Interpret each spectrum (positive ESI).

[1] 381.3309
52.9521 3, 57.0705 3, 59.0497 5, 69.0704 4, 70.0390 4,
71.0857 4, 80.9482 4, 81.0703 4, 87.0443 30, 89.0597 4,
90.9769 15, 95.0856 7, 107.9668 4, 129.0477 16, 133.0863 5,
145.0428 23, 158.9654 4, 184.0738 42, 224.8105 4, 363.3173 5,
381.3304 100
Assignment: Small ions: 95.0856 C7H11+, 89.0597 C4H9O2+, 87.0443 C4H7O2+, 81.0703 C6H9+, 71.0857 C5H11+, 70.0390 C2H4N3+, 69.0704 C5H9+, 59.0497 C3H7O+, 57.0705 C4H9+. tR 297 s.

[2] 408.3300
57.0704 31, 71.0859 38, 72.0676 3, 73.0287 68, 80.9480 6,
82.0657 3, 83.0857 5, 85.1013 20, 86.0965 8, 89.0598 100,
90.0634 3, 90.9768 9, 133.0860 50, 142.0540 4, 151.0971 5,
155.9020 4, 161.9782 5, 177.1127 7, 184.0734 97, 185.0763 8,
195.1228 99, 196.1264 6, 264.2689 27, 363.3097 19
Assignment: Precursor loses CH3NO to 363.3097. Small ions: 89.0598 C4H9O2+, 86.0965 C5H12N+, 85.1013 C6H13+, 73.0287 C3H5O2+, 71.0859 C5H11+, 57.0704 C4H9+. Often a marker: 89.0598 (polyethylene glycol unit); isomers are possible. tR 304 s.

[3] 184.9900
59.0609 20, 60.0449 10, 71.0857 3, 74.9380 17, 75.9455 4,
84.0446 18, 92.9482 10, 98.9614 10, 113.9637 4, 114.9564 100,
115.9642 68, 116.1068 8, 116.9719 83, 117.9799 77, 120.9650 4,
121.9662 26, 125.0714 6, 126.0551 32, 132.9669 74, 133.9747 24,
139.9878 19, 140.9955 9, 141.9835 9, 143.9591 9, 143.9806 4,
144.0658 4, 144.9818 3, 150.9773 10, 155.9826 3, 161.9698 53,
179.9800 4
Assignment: Likely inorganic or metal-containing ion. Estimated probability 0.80. tR 290 s.

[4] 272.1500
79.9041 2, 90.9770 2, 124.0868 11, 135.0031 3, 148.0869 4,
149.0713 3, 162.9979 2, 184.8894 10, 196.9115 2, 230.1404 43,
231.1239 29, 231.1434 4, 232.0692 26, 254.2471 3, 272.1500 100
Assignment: Best ion formula, uncertain: C14H18N5O+. This ion alone may not settle the call. Estimated probability 0.84. tR 300 s.
Assigned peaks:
m/z 124.0868 C6H10N3+
m/z 148.0869 C8H10N3+
m/z 149.0713 C8H9N2O+
m/z 230.1404 C12H16N5+ loss of C2H2O
m/z 231.1239 C12H15N4O+ loss of C2H3N
m/z 272.1500 precursor

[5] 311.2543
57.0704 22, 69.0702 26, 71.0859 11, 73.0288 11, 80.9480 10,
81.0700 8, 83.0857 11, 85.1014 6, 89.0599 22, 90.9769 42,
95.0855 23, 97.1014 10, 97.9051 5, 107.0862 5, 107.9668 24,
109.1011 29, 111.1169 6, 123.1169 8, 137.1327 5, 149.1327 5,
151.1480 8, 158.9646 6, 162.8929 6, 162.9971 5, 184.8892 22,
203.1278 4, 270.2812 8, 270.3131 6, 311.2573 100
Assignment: Best ion formula, uncertain: C17H36NaO3+. This ion alone may not settle the call. Estimated probability 0.52. tR 295 s.
Assigned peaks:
m/z 57.0704 C4H9+
m/z 69.0702 C5H9+
m/z 71.0859 C5H11+
m/z 73.0288 C3H5O2+
m/z 81.0700 C6H9+
m/z 83.0857 C6H11+
m/z 85.1014 C6H13+
m/z 95.0855 C7H11+
m/z 97.1014 C7H13+
m/z 107.0862 C8H11+
m/z 109.1011 C8H13+
m/z 111.1169 C8H15+
m/z 123.1169 C9H15+
m/z 137.1327 C10H17+
m/z 149.1327 C11H17+
m/z 151.1480 C11H19+
m/z 311.2573 precursor

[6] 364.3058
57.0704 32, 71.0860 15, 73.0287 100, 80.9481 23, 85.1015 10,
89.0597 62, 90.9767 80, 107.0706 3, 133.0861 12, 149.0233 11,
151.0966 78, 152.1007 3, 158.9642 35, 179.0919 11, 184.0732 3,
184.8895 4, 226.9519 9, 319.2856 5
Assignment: Tentatively 2-[2-(2-dodecoxyethoxy)ethoxy]ethyl formate, CCCCCCCCCCCCOCCOCCOCCOC=O or a related isomer (C19H38O5, [M+NH4]+). Estimated probability 0.52. tR 305 s.
Chance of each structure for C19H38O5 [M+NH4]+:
2-[2-(2-dodecoxyethoxy)ethoxy]ethyl formate, CCCCCCCCCCCCOCCOCCOCCOC=O, p=0.52
CCCCCCCCCCCOC=COCCOCCOCCO (in silico), p=0.03
other, p=0.45
Assigned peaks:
m/z 57.0704 C4H9+
m/z 71.0860 C5H11+
m/z 73.0287 C3H5O2+
m/z 85.1015 C6H13+
m/z 151.0966 C6H15O4+
m/z 179.0919 C7H15O5+
m/z 319.2856 C18H39O4+ loss of CH3NO

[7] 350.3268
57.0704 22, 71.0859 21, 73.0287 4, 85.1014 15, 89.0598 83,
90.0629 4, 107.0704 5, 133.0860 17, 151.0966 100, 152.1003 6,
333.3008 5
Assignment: Tentatively 2-[2-(2-tridecoxyethoxy)ethoxy]ethanol, CCCCCCCCCCCCCOCCOCCOCCO or a related isomer (C19H40O4, [M+NH4]+). Estimated probability 0.59. tR 291 s.
Chance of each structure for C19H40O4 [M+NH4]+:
2-[2-(2-tridecoxyethoxy)ethoxy]ethanol, CCCCCCCCCCCCCOCCOCCOCCO, p=0.59
2-[2-[2-(11-methyldodecoxy)ethoxy]ethoxy]ethanol, CC(C)CCCCCCCCCCOCCOCCOCCO, p=0.07
other, p=0.34
Assigned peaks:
m/z 57.0704 C4H9+
m/z 71.0859 C5H11+
m/z 85.1014 C6H13+
m/z 107.0704 C4H11O3+
m/z 151.0966 C6H15O4+
m/z 333.3008 C19H41O4+ loss of NH3

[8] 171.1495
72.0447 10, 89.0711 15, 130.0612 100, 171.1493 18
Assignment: Ion C9H19N2O+, likely [M+H]+ of C9H18N2O; structure open. Much of the strong signal is not assigned to this ion. tR 301 s.

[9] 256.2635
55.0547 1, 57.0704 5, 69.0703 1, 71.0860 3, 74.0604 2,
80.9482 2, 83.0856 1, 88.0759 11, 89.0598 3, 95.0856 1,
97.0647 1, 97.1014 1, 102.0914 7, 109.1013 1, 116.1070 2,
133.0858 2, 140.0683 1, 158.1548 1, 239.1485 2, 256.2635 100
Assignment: Likely Palmitamide, CCCCCCCCCCCCCCCC(N)=O or a close isomer (C16H33NO, [M+H]+). Class: Fatty Acyls. Estimated probability 0.85. tR 297 s.
Chance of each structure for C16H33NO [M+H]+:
Palmitamide, CCCCCCCCCCCCCCCC(N)=O, p=0.85
other, p=0.15
Assigned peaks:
m/z 55.0547 C4H7+
m/z 57.0704 C4H9+
m/z 69.0703 C5H9+
m/z 71.0860 C5H11+
m/z 74.0604 C3H8NO+
m/z 83.0856 C6H11+
m/z 88.0759 C4H10NO+
m/z 95.0856 C7H11+
m/z 97.0647 C6H9O+
m/z 97.1014 C7H13+
m/z 102.0914 C5H12NO+
m/z 109.1013 C8H13+
m/z 116.1070 C6H14NO+
m/z 158.1548 C9H20NO+ loss of C7H14
m/z 256.2635 precursor

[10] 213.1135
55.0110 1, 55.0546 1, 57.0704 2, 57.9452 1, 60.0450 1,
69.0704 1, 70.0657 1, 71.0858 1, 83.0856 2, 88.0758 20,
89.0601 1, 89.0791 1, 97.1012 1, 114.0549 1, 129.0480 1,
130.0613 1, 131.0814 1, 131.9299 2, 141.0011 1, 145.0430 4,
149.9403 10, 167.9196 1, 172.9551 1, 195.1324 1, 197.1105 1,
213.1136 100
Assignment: Small ions: 89.0601 C4H9O2+, 83.0856 C6H11+, 71.0858 C5H11+, 60.0450 C2H6NO+, 57.0704 C4H9+, 55.0546 C4H7+. tR 299 s.

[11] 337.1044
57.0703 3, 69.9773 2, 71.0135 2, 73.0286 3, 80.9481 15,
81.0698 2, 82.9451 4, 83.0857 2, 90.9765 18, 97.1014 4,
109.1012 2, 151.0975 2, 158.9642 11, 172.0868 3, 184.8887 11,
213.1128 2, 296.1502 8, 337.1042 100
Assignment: Best ion formula, uncertain: C18H18NaO5+. A better scan would help confirm this. tR 305 s.

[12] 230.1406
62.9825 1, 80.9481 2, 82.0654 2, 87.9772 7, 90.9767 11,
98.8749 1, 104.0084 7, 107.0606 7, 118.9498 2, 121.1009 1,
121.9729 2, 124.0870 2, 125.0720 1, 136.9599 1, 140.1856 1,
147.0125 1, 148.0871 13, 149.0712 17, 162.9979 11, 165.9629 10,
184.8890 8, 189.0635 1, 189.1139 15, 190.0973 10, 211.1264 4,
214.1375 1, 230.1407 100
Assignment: Best ion formula, uncertain: C12H16N5+. A better scan would help confirm this. tR 304 s.

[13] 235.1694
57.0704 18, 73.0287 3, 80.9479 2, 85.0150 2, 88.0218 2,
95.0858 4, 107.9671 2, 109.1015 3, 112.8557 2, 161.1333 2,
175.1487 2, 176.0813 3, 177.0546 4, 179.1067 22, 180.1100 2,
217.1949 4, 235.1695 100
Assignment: Likely 3,5-Ditert-butyl-4-hydroxybenzaldehyde, CC(C)(C)c1cc(C=O)cc(C(C)(C)C)c1O or a close isomer (C15H22O2, [M+H]+). Estimated probability 0.77. tR 292 s.
Chance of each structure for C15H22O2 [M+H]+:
3,5-Ditert-butyl-4-hydroxybenzaldehyde, CC(C)(C)c1cc(C=O)cc(C(C)(C)C)c1O, p=0.39
3,5-Di-tert-butylsalicylaldehyde, CC(C)(C)c1cc(C=O)c(O)c(C(C)(C)C)c1, p=0.09
other, p=0.52
Assigned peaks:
m/z 57.0704 C4H9+
m/z 73.0287 C3H5O2+
m/z 95.0858 C7H11+
m/z 109.1015 C8H13+
m/z 161.1333 C12H17+ loss of C3H6O2
m/z 175.1487 C13H19+ loss of C2H4O2
m/z 179.1067 C11H15O2+ loss of C4H8
m/z 235.1695 precursor

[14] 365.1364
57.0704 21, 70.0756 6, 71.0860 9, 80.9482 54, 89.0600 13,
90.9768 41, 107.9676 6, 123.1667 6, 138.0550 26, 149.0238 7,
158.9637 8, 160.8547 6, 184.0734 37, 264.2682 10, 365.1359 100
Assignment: Small ions: 89.0600 C4H9O2+, 71.0860 C5H11+, 57.0704 C4H9+. Often a marker: 89.0600 (polyethylene glycol unit); isomers are possible. tR 295 s.

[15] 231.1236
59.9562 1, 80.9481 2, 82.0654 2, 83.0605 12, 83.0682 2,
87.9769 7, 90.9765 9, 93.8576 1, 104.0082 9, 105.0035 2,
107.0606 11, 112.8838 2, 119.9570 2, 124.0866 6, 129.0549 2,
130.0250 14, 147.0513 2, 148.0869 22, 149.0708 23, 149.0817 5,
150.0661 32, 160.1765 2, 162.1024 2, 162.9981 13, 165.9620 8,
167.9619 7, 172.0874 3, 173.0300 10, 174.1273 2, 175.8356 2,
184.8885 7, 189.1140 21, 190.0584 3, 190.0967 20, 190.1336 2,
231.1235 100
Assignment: Composition C12H15N4O+; not identified further. A better scan would help confirm this. Estimated probability 0.96. tR 303 s.
Assigned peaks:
m/z 82.0654 C5H8N+
m/z 83.0605 C4H7N2+
m/z 107.0606 C6H7N2+
m/z 124.0866 C6H10N3+
m/z 148.0869 C8H10N3+ loss of C4H5NO
m/z 149.0708 C8H9N2O+ loss of C4H6N2
m/z 149.0817 C7H9N4+ loss of C5H6O
m/z 150.0661 C7H8N3O+ loss of C5H7N
m/z 162.1024 C9H12N3+ loss of C3H3NO
m/z 172.0874 C10H10N3+ loss of C2H5NO
m/z 189.1140 C10H13N4+ loss of C2H2O
m/z 190.0967 C10H12N3O+ loss of C2H3N
m/z 231.1235 precursor

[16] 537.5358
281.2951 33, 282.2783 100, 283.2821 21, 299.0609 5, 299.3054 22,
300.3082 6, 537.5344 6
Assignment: Tentatively N-[2-(hexadecanoylamino)ethyl]hexadecanamide, CCCCCCCCCCCCCCCC(=O)NCCNC(=O)CCCCCCCCCCCCCCC or a related isomer (C34H68N2O2, [M+H]+). Estimated probability 0.68. tR 302 s.
Chance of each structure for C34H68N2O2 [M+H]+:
N-[2-(hexadecanoylamino)ethyl]hexadecanamide, CCCCCCCCCCCCCCCC(=O)NCCNC(=O)CCCCCCCCCCCCCCC, p=0.68
other, p=0.32
Assigned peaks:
m/z 281.2951 C18H37N2+
m/z 282.2783 C18H36NO+
m/z 299.3054 C18H39N2O+
m/z 537.5344 precursor

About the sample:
Instrument: Q Exactive
Run type: blank
Method: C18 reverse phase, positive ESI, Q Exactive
Keywords: SEED, untargeted metabolomics, fecal
Repository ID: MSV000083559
